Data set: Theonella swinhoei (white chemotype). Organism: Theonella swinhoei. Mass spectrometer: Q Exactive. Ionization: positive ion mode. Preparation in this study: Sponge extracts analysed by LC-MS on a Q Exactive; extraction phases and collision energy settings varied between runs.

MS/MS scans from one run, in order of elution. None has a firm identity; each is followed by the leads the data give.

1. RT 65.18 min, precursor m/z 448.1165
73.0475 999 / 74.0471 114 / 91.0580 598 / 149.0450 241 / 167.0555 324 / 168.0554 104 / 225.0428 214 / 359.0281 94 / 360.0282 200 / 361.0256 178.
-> No confident match or formula.

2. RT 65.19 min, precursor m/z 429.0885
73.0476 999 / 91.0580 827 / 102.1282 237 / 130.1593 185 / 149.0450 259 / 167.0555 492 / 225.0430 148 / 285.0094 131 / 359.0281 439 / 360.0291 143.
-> Likely metal adduct ion. (p = 0.97)

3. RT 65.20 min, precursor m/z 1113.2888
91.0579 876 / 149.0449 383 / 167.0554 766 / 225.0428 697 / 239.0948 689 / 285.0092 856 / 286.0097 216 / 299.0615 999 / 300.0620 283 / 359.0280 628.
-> Likely siloxane background ion. (p = 0.95)

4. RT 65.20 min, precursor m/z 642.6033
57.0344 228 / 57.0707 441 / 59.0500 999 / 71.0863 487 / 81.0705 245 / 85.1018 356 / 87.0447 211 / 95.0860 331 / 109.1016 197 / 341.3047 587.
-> Fragments with one fitting formula: 109.1016 C8H13+, 95.0860 C7H11+, 87.0447 C4H7O2+, 85.1018 C6H13+, 81.0705 C6H9+, 71.0863 C5H11+, 59.0500 C3H7O+, 57.0707 C4H9+, 57.0344 C3H5O+.

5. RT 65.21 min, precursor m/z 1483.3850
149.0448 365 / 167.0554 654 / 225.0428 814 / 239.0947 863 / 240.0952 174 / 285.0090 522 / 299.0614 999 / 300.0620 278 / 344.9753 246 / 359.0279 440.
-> Likely siloxane background ion. (p = 0.95)

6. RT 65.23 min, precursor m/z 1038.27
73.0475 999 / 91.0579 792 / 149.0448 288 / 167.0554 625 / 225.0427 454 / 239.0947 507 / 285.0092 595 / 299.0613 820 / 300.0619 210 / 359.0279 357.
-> Likely siloxane background ion. (p = 0.95)

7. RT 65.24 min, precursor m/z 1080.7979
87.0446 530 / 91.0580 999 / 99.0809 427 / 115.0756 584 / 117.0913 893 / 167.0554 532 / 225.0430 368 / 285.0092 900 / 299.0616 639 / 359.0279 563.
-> Fragments with one fitting formula: 117.0913 C6H13O2+, 115.0756 C6H11O2+, 99.0809 C6H11O+, 87.0446 C4H7O2+.

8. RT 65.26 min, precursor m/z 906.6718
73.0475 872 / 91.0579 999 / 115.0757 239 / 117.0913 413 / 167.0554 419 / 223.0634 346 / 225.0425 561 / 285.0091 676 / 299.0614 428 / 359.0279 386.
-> Fragments with one fitting formula: 117.0913 C6H13O2+, 115.0757 C6H11O2+.

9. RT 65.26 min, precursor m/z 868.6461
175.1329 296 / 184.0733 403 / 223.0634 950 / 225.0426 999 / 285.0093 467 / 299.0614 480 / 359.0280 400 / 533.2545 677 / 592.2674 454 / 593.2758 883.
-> Likely siloxane background ion. This scan alone may not settle the call. (p = 0.93)

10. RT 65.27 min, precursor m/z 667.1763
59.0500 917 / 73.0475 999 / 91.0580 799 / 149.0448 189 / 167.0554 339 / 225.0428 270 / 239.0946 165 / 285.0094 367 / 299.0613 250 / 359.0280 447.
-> Likely siloxane background ion. (p = 0.95)

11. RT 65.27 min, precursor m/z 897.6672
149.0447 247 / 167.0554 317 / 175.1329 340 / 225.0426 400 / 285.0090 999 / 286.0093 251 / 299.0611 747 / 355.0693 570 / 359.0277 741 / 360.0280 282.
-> Likely siloxane background ion. (p = 0.95)

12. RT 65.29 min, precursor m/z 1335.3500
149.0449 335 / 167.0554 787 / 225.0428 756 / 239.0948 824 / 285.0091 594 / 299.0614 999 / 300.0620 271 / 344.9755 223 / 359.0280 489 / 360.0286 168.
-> Likely siloxane background ion. (p = 0.95)

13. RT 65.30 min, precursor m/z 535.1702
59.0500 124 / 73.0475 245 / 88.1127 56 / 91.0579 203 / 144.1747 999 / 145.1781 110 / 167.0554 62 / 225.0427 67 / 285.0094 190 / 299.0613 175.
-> Fragments with one fitting formula: 88.1127 C5H14N+, 59.0500 C3H7O+.

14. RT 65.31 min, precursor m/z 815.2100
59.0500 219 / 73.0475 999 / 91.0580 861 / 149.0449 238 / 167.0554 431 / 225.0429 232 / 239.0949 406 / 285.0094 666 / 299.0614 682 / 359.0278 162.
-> Likely siloxane background ion. (p = 0.95)

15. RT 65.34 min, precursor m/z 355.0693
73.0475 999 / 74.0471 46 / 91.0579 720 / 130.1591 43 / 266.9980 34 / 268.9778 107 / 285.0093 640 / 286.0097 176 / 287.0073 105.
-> Likely siloxane background ion. (p = 0.95)

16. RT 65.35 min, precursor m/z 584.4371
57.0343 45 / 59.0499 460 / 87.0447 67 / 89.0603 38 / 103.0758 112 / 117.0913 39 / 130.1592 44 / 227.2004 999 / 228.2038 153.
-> Fragments with one fitting formula: 103.0758 C5H11O2+, 87.0447 C4H7O2+, 59.0499 C3H7O+.

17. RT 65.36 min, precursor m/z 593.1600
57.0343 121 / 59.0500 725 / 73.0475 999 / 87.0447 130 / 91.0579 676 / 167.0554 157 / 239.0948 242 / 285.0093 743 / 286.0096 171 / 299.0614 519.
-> Likely siloxane background ion. (p = 0.95)

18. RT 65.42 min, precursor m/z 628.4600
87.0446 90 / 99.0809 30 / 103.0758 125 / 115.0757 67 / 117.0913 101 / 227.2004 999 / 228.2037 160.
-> Fragments with one fitting formula: 117.0913 C6H13O2+, 115.0757 C6H11O2+, 103.0758 C5H11O2+, 87.0446 C4H7O2+.

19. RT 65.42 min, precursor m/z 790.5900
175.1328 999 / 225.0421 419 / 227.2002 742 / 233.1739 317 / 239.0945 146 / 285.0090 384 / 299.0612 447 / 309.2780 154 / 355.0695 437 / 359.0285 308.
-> Likely siloxane background ion. (p = 0.95)

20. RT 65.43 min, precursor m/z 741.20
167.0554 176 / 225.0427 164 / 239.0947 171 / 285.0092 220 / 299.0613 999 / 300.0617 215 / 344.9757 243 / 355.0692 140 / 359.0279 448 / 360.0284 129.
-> Likely siloxane background ion. (p = 0.95)

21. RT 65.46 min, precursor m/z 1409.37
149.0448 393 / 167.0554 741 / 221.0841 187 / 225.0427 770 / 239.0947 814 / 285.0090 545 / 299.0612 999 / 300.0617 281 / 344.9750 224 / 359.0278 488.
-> Likely siloxane background ion. (p = 0.95)

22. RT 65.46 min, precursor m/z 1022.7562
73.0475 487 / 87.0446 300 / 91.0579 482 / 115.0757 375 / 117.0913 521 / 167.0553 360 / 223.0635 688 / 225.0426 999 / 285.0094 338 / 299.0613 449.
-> Likely siloxane background ion. (p = 0.95)

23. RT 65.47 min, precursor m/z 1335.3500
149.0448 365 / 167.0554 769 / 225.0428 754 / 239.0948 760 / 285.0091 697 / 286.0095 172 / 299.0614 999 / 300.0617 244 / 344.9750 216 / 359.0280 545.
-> Likely siloxane background ion. (p = 0.95)

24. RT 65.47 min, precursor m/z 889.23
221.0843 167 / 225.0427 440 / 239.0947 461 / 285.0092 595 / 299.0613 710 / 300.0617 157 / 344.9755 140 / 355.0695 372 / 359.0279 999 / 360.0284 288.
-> Likely siloxane background ion. (p = 0.95)

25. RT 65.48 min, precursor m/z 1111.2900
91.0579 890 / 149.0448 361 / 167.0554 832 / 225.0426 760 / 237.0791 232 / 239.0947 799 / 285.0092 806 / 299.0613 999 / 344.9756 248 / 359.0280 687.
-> Likely siloxane background ion. (p = 0.95)

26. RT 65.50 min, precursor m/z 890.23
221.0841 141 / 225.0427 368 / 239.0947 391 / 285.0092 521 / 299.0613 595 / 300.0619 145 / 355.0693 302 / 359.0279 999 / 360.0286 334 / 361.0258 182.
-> Likely siloxane background ion. (p = 0.95)

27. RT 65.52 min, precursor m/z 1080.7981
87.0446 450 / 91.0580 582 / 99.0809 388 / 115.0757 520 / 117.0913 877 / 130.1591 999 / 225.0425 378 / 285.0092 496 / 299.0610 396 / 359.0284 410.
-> Fragments with one fitting formula: 130.1591 C8H20N+, 117.0913 C6H13O2+, 115.0757 C6H11O2+, 99.0809 C6H11O+, 87.0446 C4H7O2+.

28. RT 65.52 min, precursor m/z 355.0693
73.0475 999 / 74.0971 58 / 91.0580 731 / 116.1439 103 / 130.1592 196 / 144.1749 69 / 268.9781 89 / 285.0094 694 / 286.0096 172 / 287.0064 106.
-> Likely siloxane background ion. (p = 0.95)

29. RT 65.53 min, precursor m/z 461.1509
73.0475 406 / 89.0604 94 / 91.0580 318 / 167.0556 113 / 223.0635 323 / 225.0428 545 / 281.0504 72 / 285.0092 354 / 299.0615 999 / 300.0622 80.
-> Likely siloxane background ion. (p = 0.95)

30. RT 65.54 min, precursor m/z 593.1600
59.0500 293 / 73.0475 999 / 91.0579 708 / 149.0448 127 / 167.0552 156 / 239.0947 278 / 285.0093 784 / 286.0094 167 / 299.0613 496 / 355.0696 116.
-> Likely siloxane background ion. (p = 0.95)

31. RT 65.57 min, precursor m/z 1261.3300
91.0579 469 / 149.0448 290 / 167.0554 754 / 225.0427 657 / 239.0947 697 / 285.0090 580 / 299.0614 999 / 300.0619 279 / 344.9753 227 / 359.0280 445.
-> Likely siloxane background ion. (p = 0.95)

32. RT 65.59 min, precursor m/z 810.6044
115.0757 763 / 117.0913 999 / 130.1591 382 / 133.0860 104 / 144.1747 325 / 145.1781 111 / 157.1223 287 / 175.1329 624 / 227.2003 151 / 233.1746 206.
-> Fragments with one fitting formula: 130.1591 C8H20N+, 117.0913 C6H13O2+, 115.0757 C6H11O2+.

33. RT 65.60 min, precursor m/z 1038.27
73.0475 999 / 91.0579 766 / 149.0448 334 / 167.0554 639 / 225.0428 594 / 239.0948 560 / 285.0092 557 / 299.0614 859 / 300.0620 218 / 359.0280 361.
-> Likely siloxane background ion. (p = 0.95)

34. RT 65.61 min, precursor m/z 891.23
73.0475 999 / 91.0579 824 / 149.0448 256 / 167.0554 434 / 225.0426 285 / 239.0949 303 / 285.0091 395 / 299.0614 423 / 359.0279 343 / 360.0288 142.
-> Likely siloxane background ion. (p = 0.95)
